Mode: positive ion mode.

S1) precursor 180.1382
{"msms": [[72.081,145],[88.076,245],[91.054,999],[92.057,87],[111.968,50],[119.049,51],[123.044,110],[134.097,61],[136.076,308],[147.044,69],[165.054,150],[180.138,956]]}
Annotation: Tentative composition C11H18NO+. Another ion of the same compound would help confirm this. Confidence 0.52. Retention time: 30 s.

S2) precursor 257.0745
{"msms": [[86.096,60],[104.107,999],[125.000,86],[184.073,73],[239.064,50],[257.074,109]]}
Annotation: Tentatively Ethylenediaminetriacetic acid, O=C(O)CNCCN(CC(=O)O)CC(=O)O (C8H14N2O6, [M+Na]+). Another ion of the same compound would help confirm this. Confidence 0.64. Retention time: 29 s.

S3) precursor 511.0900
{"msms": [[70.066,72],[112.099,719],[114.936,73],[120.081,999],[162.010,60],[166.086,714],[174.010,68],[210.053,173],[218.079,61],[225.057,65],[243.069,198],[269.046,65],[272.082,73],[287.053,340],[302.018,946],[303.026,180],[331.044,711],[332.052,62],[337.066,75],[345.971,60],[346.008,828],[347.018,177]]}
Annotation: Low-mass fragments fit 120.081 C8H10N+, 70.066 C4H8N+. Possible markers: 120.081 (phenylalanine immonium). Retention time: 25 s.

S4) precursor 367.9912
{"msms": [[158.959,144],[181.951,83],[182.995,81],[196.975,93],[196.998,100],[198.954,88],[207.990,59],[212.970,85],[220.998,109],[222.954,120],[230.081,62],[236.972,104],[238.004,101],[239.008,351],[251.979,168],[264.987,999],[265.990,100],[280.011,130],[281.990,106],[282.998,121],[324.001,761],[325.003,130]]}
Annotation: Likely metal adduct ion. Confidence 0.78. Retention time: 24 s.

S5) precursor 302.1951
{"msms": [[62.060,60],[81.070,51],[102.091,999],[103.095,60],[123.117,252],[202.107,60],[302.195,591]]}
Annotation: Tentatively CC1(C)CC(OC(=O)CCC(=O)O)CC(C)(C)N1CCO (C15H27NO5, [M+H]+). Confidence 0.65. Retention time: 30 s.
Candidates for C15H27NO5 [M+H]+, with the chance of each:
CC1(C)CC(OC(=O)CCC(=O)O)CC(C)(C)N1CCO: 0.65
CC1(C)CC(O)CC(C)(C)N1CCOC(=O)CCC(=O)O: 0.05
CCON1C(C)(C)CC(OC(=O)CCC(=O)O)CC1(C)C: 0.04
CC(O)N1C(C)(C)CC(OC(=O)CCC(=O)O)CC1(C)C: 0.03
not listed: 0.23

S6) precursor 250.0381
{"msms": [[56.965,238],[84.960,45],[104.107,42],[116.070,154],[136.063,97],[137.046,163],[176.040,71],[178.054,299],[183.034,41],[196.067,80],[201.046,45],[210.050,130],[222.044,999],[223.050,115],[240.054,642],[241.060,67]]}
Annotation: Probably not a sample metabolite as such: calcium adduct ion, CaC10H12NO4+. Confidence 0.94. Retention time: 29 s.

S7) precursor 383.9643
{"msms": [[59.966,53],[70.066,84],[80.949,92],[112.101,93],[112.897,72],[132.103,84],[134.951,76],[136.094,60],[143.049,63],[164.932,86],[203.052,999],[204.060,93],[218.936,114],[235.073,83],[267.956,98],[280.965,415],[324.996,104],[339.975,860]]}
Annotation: Mass differences fit CO2 to 339.975. Low-mass fragments fit 70.066 C4H8N+. Retention time: 24 s.

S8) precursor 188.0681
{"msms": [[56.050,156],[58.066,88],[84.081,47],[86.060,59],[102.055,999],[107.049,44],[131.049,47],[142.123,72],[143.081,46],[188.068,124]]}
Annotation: Tentative composition C9H11NNaO2+. This spectrum alone may not be enough to confirm it. Confidence 0.73. Retention time: 27 s.
Candidates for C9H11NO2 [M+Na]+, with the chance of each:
Phenylalanine, NC(Cc1ccccc1)C(=O)O: 0.29
3-amino-3-phenylpropionic acid, NC(CC(=O)O)c1ccccc1: 0.10
not listed: 0.61

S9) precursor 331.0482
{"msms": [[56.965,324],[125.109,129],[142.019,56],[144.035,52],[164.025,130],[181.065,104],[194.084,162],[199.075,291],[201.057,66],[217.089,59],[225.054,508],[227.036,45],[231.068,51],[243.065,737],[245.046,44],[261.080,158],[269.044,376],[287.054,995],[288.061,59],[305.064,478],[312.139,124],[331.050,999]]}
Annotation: Likely metal adduct ion. Confidence 0.50. Retention time: 32 s.

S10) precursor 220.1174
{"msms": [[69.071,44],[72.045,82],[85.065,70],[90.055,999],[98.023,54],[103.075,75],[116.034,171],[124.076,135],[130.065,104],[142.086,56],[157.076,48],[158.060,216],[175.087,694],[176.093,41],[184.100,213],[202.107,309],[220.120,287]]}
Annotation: Mass differences fit H2O to 202.107. [M+H]+ of C9H17NO5, probably pantothenic acid, CC(C)(CO)C(O)C(=O)NCCC(=O)O. Confidence 0.89. Retention time: 32 s.
Candidates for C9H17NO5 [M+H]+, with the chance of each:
pantothenic acid, CC(C)(CO)C(O)C(=O)NCCC(=O)O: 0.89
not listed: 0.11

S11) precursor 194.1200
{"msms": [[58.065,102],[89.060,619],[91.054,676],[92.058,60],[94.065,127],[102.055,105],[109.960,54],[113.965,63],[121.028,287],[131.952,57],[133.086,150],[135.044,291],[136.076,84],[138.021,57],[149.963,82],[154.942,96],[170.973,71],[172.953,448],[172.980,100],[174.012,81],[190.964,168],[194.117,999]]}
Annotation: Ion C11H16NO2+, likely [M+H]+ of C11H15NO2; structure open. Confidence 0.85. Retention time: 31 s.

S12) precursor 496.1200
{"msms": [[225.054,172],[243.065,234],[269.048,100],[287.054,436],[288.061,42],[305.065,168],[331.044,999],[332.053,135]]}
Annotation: Likely metal adduct ion. Confidence 0.54. Retention time: 28 s.

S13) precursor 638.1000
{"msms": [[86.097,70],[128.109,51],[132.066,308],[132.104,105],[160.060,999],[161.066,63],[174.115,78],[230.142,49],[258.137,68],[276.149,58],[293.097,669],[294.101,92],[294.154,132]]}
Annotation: Low-mass fragments fit 132.066 C5H10NO3+, 86.097 C5H12N+. Retention time: 25 s.

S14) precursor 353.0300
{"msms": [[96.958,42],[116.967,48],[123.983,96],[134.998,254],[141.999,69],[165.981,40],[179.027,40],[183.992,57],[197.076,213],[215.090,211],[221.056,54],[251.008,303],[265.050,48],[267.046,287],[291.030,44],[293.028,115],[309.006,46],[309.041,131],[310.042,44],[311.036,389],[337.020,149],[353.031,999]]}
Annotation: Mass differences fit CO2 to 309.041. Retention time: 31 s.

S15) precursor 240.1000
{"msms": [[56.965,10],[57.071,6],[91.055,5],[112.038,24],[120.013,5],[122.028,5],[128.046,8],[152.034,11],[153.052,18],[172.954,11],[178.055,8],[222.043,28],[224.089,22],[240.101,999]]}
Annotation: Low-mass fragments fit 91.055 C7H7+, 57.071 C4H9+. Possible markers: 91.055 (benzyl or tropylium). Retention time: 28 s.

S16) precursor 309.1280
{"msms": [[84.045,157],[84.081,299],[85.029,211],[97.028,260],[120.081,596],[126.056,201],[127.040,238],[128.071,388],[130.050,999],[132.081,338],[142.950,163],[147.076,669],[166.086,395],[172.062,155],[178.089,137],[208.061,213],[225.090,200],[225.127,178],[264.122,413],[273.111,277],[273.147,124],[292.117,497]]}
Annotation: Mass differences fit C6H10O5 to 147.076. Ion C11H21N2O8+, likely [M+H]+ of C11H20N2O8; structure open. This scan alone may not settle the call. Confidence 0.85. Retention time: 25 s.
Candidates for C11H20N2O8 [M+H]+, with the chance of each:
NC(=O)CCC(NCC(=O)C(O)C(O)C(O)CO)C(=O)O: 0.39
not listed: 0.61

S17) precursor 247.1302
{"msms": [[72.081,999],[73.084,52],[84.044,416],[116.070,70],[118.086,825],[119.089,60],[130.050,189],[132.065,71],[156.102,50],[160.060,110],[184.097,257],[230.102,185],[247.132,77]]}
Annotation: Tentatively gamma-glutamylvaline, CC(C)C(NC(=O)CCC(N)C(=O)O)C(=O)O (C10H18N2O5, [M+H]+). Confidence 0.70. Retention time: 26 s.
Candidates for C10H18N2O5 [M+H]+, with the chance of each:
gamma-glutamylvaline, CC(C)C(NC(=O)CCC(N)C(=O)O)C(=O)O: 0.70
2-amino-5-[[(1S)-1-carboxybutyl]amino]-5-oxopentanoic acid, CCCC(NC(=O)CCC(N)C(=O)O)C(=O)O: 0.04
not listed: 0.26

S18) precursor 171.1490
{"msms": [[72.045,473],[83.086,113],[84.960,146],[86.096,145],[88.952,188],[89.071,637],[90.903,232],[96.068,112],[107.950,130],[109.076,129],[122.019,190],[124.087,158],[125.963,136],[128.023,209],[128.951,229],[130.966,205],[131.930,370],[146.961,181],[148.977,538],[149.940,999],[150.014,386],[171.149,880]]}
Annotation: Tentative composition C9H19N2O+. This scan alone may not settle the call. Much of the strong signal is not assigned to this ion. Retention time: 29 s.

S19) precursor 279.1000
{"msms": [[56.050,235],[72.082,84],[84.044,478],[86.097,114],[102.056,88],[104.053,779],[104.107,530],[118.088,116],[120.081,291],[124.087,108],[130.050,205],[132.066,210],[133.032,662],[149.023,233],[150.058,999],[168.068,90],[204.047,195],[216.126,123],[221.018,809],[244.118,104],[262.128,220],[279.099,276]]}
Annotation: Mass differences fit C5H7NO3 to 150.058. Tentatively gamma-Glutamylmethionine, CSCCC(NC(=O)CCC(N)C(=O)O)C(=O)O (C10H18N2O5S, [M+H]+). Confidence 0.65. Retention time: 28 s.
Candidates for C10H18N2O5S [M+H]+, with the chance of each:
gamma-Glutamylmethionine, CSCCC(NC(=O)CCC(N)C(=O)O)C(=O)O: 0.65
not listed: 0.35

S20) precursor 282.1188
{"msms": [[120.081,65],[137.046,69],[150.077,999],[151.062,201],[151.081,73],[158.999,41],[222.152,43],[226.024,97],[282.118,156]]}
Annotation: Mass differences fit C5H8O4 to 150.077. Tentative composition C11H16N5O4+. Confidence 0.83. Retention time: 28 s.

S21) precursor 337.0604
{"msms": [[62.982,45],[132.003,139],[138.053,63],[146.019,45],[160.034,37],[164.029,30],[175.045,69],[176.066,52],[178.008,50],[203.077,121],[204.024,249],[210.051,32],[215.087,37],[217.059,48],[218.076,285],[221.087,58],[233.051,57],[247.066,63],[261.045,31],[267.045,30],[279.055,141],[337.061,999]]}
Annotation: Ranked ion formulas (unconfirmed): C13H13N4O5S+ (88% of fragment height). Retention time: 26 s.

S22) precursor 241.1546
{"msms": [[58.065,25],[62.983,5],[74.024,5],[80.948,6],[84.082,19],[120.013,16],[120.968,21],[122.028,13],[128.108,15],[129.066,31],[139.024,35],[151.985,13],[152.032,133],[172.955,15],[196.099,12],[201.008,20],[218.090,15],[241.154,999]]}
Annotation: Tentative composition C12H21N2O3+. This scan alone may not settle the call. Retention time: 24 s.

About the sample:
Organism or sample type: Homo sapiens
Acquired on: Q Exactive
Preparation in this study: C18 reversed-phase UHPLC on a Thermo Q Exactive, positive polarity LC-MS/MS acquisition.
Material: blood plasma
Method: C18 RP-UHPLC, positive mode, Q Exactive
Title: ONR HumanStudy
